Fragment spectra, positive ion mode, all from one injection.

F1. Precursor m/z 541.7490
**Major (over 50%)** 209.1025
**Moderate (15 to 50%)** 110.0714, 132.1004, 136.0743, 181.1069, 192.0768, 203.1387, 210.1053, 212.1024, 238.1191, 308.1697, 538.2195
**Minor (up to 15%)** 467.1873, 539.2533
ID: No confident match or formula. Retention time: 222 s.

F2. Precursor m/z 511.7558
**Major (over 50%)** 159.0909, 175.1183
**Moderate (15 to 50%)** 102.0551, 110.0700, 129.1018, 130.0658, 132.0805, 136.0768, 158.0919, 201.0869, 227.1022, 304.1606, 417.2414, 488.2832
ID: Fragments with one fitting formula: 159.0909 C10H11N2+, 132.0805 C9H10N+, 102.0551 C4H8NO2+. Retention time: 222 s.

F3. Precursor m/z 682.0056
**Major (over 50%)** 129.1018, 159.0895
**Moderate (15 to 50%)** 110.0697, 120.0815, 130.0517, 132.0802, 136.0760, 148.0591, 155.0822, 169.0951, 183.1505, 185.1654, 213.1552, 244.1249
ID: Fragments with one fitting formula: 136.0760 C8H10NO+, 132.0802 C9H10N+. Retention time: 222 s.

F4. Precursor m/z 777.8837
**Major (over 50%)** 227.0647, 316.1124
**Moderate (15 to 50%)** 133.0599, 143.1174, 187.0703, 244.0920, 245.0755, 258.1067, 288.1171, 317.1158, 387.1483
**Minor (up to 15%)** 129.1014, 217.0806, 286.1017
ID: Not annotated. Retention time: 225 s.

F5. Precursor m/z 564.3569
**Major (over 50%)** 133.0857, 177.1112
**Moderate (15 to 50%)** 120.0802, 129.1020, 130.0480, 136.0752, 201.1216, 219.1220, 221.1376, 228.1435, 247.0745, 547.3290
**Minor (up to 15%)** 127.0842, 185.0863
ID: Ion formula C24H54NO13+; adduct and structure open. Retention time: 227 s.

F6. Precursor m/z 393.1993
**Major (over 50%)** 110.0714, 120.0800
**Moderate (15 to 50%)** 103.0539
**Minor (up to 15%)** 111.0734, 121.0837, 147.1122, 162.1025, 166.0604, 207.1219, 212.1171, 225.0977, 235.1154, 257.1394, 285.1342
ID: Fragments with one fitting formula: 147.1122 C6H15N2O2+, 120.0800 C8H10N+, 103.0539 C8H7+. Formula candidates: C19H26N6NaO2+ (93% of fragment height). Retention time: 234 s.

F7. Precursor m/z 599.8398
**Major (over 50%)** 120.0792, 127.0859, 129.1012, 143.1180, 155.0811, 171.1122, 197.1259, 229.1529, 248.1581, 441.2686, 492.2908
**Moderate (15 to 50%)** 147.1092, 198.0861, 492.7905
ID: Fragments with one fitting formula: 143.1180 C7H15N2O+. Retention time: 235 s.

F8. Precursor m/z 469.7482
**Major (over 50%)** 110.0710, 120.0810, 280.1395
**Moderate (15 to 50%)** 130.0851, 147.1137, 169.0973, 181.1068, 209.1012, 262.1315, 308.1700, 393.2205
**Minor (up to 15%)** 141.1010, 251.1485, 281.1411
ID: Fragments with one fitting formula: 120.0810 C8H10N+. Retention time: 237 s.

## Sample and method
Sample origin: Homo sapiens
Acquired on: maXis
This injection: method: aqueous extract, maXis; material: gastrointestinal mucosal biopsy or stool
Dataset: Human dataset
Tags: Human, Gastrointestinal tract
Accession: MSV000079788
